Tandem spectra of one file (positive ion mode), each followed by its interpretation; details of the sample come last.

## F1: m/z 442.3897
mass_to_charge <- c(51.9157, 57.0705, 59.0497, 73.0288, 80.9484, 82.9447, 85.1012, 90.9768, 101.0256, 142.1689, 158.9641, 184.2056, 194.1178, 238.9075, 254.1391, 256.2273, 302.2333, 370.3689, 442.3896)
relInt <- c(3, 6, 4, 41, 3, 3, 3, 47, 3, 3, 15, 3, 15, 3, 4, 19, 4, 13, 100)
assignment <- c(NA, "C4H9+", "C3H7O+", "C3H5O2+", NA, NA, "C6H13+", NA, NA, NA, NA, "C12H26N+", "C11H16NO2+", NA, NA, "C15H30NO2+", "C16H32NO4+", "C23H48NO2+ (C3H4O2 lost)", "C26H52NO4+ (precursor)")
What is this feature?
Tentative composition C26H52NO4+. This scan alone may not settle the call. Eluted at 276 s.

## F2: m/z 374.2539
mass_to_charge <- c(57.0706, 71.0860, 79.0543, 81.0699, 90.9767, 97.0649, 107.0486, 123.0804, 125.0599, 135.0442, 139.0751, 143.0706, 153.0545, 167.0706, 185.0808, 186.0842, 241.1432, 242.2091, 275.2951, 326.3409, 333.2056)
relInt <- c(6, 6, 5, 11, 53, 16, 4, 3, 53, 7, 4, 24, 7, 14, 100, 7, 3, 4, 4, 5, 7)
assignment <- c("C4H9+", "C5H11+", "C6H7+", "C6H9+", NA, "C6H9O+", "C7H7O+", NA, "C7H9O2+", "C8H7O2+", NA, "C7H11O3+", "C8H9O3+", "C9H11O3+", "C9H13O4+", NA, NA, NA, NA, NA, NA)
Identity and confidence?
Likely formula C19H32O6 ([M+NH4]+, ion C19H36NO6+). Eluted at 277 s.

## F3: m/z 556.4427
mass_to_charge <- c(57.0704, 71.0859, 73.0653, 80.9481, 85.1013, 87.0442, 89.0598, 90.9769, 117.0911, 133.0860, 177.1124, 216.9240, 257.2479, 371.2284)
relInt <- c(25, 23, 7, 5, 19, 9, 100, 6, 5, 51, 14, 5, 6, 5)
assignment <- c("C4H9+", "C5H11+", "C4H9O+", NA, "C6H13+", "C4H7O2+", "C4H9O2+", NA, "C6H13O2+", "C6H13O3+", "C8H17O4+", NA, "C16H33O2+", "C16H35O9+")
What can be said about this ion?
Likely Octaethylene glycol monododecyl ether, CCCCCCCCCCCCOCCOCCOCCOCCOCCOCCOCCOCCO or a close isomer (C28H58O9, [M+NH4]+). Likely class: Organooxygen compounds. Eluted at 278 s.
Possible structures for C28H58O9 [M+NH4]+ (probability): Octaethylene glycol monododecyl ether, CCCCCCCCCCCCOCCOCCOCCOCCOCCOCCOCCOCCO: 0.73; none of these: 0.27

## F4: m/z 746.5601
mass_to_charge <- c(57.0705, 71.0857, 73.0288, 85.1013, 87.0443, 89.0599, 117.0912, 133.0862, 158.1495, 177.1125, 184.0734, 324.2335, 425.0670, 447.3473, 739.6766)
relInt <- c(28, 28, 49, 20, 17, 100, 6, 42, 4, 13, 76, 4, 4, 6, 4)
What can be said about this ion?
Fragments with one fitting formula: 133.0862 C6H13O3+, 117.0912 C6H13O2+, 89.0599 C4H9O2+, 87.0443 C4H7O2+, 85.1013 C6H13+, 73.0288 C3H5O2+, 71.0857 C5H11+, 57.0705 C4H9+. No confident formula. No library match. Eluted at 278 s.

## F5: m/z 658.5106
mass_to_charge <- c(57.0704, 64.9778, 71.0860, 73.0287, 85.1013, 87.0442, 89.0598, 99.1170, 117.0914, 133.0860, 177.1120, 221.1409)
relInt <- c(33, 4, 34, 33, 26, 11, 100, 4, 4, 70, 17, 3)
assignment <- c("C4H9+", NA, "C5H11+", "C3H5O2+", "C6H13+", "C4H7O2+", "C4H9O2+", NA, NA, "C6H13O3+", "C8H17O4+", NA)
Best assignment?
Tentatively C13-Alcohol-10-ethoxylate, CCCCCCCCCCCCCOCCOCCOCCOCCOCCOCCOCCOCCOCCOCCO or a related isomer (C33H68O11, [M+NH4]+). Likely class: Organooxygen compounds. Eluted at 279 s.
Possible structures for C33H68O11 [M+NH4]+ (probability): C13-Alcohol-10-ethoxylate, CCCCCCCCCCCCCOCCOCCOCCOCCOCCOCCOCCOCCOCCOCCO: 0.38; CC(C)CCCCCCCCCCOCCOCCOCCOCCOCCOCCOCCOCCOCCOCCO: 0.04; none of these: 0.58

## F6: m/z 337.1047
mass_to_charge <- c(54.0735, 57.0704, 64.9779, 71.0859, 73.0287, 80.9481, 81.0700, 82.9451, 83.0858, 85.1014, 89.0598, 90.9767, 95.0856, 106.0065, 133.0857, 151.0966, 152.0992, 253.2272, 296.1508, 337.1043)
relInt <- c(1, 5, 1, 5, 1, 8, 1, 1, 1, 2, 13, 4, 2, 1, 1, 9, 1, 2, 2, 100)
assignment <- c(NA, "C4H9+", NA, "C5H11+", "C3H5O2+", NA, "C6H9+", NA, "C6H11+", "C6H13+", NA, NA, "C7H11+", NA, NA, NA, NA, NA, NA, "C18H18NaO5+ (precursor)")
What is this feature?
Tentative composition C18H18NaO5+. This scan alone may not settle the call. Eluted at 279 s.

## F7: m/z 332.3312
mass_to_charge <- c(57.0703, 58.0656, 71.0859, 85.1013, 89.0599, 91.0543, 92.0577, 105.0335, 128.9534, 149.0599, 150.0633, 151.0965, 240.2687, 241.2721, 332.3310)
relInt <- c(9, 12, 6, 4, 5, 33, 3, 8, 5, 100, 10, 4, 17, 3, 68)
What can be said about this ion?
Composition C23H42N+; not identified further. Eluted at 279 s.

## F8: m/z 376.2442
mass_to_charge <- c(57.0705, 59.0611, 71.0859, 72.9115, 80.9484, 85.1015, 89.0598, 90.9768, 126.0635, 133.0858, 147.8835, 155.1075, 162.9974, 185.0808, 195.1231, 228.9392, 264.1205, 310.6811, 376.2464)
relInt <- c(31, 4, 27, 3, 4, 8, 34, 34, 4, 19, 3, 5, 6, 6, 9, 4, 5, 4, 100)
assignment <- c("C4H9+", NA, "C5H11+", NA, NA, "C6H13+", NA, NA, NA, NA, NA, "C9H15O2+", NA, "C9H13O4+", NA, NA, "C12H19NNaO4+", NA, "C20H35NNaO4+ (precursor)")
What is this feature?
Tentative composition C20H35NNaO4+. Eluted at 280 s.

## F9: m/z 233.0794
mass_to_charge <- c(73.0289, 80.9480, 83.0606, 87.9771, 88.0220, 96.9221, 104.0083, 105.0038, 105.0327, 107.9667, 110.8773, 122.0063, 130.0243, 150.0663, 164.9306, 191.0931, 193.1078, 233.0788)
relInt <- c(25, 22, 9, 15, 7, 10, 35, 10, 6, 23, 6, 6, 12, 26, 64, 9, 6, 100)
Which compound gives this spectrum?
Composition C11H14NaO4+; not identified further. This ion alone may not settle the call. Eluted at 280 s.

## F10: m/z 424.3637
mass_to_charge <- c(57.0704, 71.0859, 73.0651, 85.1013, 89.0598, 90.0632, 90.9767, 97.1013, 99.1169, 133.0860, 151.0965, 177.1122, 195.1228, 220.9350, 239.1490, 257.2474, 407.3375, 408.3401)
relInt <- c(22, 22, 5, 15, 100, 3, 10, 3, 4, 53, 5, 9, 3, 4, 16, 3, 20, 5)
assignment <- c("C4H9+", "C5H11+", "C4H9O+", "C6H13+", NA, NA, NA, NA, NA, NA, "C6H15O4+", NA, NA, NA, "C10H23O6+", NA, "C22H47O6+ (NH3 lost)", NA)
Identity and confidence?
Tentatively Laureth-5, CCCCCCCCCCCCOCCOCCOCCOCCOCCO or a related isomer (C22H46O6, [M+NH4]+). Eluted at 281 s.
Possible structures for C22H46O6 [M+NH4]+ (probability): Laureth-5, CCCCCCCCCCCCOCCOCCOCCOCCOCCO: 0.69; CCCCCC(C)CCCCCOCCOCCOCCOCCOCCO: 0.07; CCCCCCCCC(C)CCOCCOCCOCCOCCOCCO: 0.06; CCCCCCC(C)CCCCOCCOCCOCCOCCOCCO: 0.03; none of these: 0.15

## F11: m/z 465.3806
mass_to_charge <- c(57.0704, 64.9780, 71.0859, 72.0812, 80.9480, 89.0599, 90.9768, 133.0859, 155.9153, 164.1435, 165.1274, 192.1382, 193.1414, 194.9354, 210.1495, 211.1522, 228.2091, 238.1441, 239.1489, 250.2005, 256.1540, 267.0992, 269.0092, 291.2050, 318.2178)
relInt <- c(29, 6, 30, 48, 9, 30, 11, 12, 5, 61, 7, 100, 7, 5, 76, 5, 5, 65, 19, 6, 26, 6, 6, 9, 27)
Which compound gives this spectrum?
Tentative composition C25H53O7+. This scan alone may not settle the call. Much of the strong signal is not assigned to this ion. Eluted at 281 s.

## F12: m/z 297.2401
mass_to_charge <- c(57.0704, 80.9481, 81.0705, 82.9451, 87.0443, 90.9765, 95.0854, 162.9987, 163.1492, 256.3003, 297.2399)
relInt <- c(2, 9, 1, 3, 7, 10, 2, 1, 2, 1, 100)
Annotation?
Composition C16H34NaO3+; not identified further. This ion alone may not settle the call. Eluted at 281 s.

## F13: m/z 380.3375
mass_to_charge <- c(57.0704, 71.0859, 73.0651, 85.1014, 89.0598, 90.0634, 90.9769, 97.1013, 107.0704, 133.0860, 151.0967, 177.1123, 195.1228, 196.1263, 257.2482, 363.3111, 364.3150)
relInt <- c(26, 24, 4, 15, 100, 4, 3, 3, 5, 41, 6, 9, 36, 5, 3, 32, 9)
assignment <- c("C4H9+", "C5H11+", NA, "C6H13+", NA, NA, NA, NA, "C4H11O3+", NA, "C6H15O4+", NA, "C8H19O5+", NA, NA, "C20H43O5+ (NH3 lost)", NA)
What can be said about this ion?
Tentatively 3,6,9,12-Tetraoxatetracosan-1-ol, CCCCCCCCCCCCOCCOCCOCCOCCO or a related isomer (C20H42O5, [M+NH4]+). Eluted at 282 s.
Possible structures for C20H42O5 [M+NH4]+ (probability): 3,6,9,12-Tetraoxatetracosan-1-ol, CCCCCCCCCCCCOCCOCCOCCOCCO: 0.67; 2-[2-[2-(2-dodecan-2-yloxyethoxy)ethoxy]ethoxy]ethanol, CCCCCCCCCCC(C)OCCOCCOCCOCCO: 0.09; 2-[2-[2-(2-dodecan-3-yloxyethoxy)ethoxy]ethoxy]ethanol, CCCCCCCCCC(CC)OCCOCCOCCOCCO: 0.06; none of these: 0.18

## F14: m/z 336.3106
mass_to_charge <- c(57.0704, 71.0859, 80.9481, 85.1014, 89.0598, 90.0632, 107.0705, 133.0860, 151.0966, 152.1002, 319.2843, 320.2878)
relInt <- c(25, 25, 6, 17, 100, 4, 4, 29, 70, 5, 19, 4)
assignment <- c("C4H9+", "C5H11+", NA, "C6H13+", NA, NA, "C4H11O3+", NA, "C6H15O4+", NA, "C18H39O4+ (NH3 lost)", NA)
What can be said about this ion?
Likely Triethylene Glycol Monododecyl Ether, CCCCCCCCCCCCOCCOCCOCCO or a close isomer (C18H38O4, [M+NH4]+). Eluted at 282 s.
Possible structures for C18H38O4 [M+NH4]+ (probability): Triethylene Glycol Monododecyl Ether, CCCCCCCCCCCCOCCOCCOCCO: 0.79; 2-[2-[2-(10-methylundecoxy)ethoxy]ethoxy]ethanol, CC(C)CCCCCCCCCOCCOCCOCCO: 0.03; none of these: 0.18

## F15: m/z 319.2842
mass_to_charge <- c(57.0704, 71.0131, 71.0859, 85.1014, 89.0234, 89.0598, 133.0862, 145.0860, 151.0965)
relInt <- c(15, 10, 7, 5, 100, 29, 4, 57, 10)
assignment <- c("C4H9+", "C3H3O2+", "C5H11+", "C6H13+", "C3H5O3+", NA, NA, "C7H13O3+", "C6H15O4+")
Annotation?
Tentative composition C18H39O4+. Eluted at 282 s.

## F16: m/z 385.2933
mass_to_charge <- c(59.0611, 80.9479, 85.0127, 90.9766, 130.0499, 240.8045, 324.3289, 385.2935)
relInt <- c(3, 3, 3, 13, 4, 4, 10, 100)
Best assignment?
Composition C20H42NaO5+; not identified further. This ion alone may not settle the call. Eluted at 283 s.

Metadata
Mass spectrometer: Q Exactive
Method: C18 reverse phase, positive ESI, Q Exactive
Run type: blank
Tags: SEED, untargeted metabolomics, fecal
Accession: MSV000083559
